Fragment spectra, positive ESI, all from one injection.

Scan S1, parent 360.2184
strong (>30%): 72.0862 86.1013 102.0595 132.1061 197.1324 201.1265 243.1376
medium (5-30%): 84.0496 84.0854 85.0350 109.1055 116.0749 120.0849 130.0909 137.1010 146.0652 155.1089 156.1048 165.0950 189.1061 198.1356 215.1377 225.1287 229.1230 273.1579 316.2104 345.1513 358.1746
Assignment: Ion C16H30N3O6+, likely [M+H]+ of C16H29N3O6; structure open. Retention time: 3.1 min.

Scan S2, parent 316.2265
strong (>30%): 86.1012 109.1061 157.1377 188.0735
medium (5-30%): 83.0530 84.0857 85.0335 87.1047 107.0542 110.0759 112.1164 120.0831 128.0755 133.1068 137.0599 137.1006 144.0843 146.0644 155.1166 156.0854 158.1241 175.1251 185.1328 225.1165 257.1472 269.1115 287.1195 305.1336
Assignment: Best ion formula, uncertain: C15H30N3O4+. This scan alone may not settle the call. Some main peaks are unassigned, so the spectrum may be mixed. Retention time: 3.3 min.

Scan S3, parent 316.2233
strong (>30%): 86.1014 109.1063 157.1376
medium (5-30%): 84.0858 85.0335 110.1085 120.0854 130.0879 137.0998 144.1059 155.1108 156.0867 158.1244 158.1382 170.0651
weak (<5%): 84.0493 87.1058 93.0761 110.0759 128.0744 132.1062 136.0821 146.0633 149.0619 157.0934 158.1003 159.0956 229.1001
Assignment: Best ion formula, uncertain: C15H30N3O4+. This scan alone may not settle the call. Some main peaks are unassigned, so the spectrum may be mixed. Retention time: 3.3 min.

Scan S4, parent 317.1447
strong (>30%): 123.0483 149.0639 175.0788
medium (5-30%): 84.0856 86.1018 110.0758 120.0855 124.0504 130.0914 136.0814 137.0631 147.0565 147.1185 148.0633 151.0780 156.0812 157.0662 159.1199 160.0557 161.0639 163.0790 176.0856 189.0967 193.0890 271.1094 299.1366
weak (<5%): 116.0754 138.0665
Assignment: Candidate ion formulas, none certain: C16H21N4OS+ (81% of fragment height). Low-mass fragments fit 147.1185 C11H15+. Retention time: 3.2 min.

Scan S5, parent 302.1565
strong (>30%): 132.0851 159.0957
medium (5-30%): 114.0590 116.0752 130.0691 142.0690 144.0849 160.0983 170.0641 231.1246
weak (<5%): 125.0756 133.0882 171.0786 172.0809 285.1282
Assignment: Candidate ion formulas, none certain: C13H24N3O3S+ (77% of fragment height). Retention time: 3.2 min.

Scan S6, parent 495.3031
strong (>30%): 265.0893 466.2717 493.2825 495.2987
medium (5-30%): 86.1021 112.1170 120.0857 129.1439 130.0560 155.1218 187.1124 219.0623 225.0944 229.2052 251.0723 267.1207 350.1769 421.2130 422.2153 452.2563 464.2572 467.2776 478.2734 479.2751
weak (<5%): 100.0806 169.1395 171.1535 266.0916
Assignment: Best ion formula, uncertain: C28H39N4O4+. This scan alone may not settle the call. (p = 0.64). Retention time: 3.4 min.
Assigned peaks: m/z 187.1124 C13H15O+ | m/z 225.0944 C15H13O2+ | m/z 251.0723 C16H11O3+ | m/z 265.0893 C17H13O3+ | m/z 267.1207 C21H15+ | m/z 350.1769 C22H24NO3+ | m/z 421.2130 C25H29N2O4+ loss of C3H10N2 | m/z 452.2563 C26H34N3O4+ loss of C2H5N | m/z 464.2572 C27H34N3O4+ loss of CH5N | m/z 466.2717 C27H36N3O4+ loss of CH3N | m/z 478.2734 C28H36N3O4+ loss of NH3 | m/z 495.2987 C28H39N4O4+ (precursor)

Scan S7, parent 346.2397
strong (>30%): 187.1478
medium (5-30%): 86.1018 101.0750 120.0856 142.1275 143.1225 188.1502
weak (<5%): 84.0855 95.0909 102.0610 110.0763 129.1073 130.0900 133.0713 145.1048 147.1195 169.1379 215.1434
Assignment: Best ion formula, uncertain: C21H32NO3+. This scan alone may not settle the call. (p = 0.75). Retention time: 3.3 min.
Assigned peaks: m/z 187.1478 C14H19+

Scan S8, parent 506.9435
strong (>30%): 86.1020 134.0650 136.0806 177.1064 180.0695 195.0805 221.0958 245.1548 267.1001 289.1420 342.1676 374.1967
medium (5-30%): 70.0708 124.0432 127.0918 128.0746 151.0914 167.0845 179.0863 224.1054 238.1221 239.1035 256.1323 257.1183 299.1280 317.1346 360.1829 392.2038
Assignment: Unknown. Retention time: 3.3 min.

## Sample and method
Source: Mus musculus
Acquired on: impact
Method: LC-MS C18 positive ESI, maXis Impact
Material: feces
Infection phase: pre
Extract: 50% methanol
Time: day 0 post-infection
Health: Chagas disease (infected)
Treatment: Trypanosoma cruzi infection (CL+Luc)
Latitude and longitude as deposited: 32.84 N, 117.26 W
Tags: Chagas, fecal, Trypanosoma cruzi
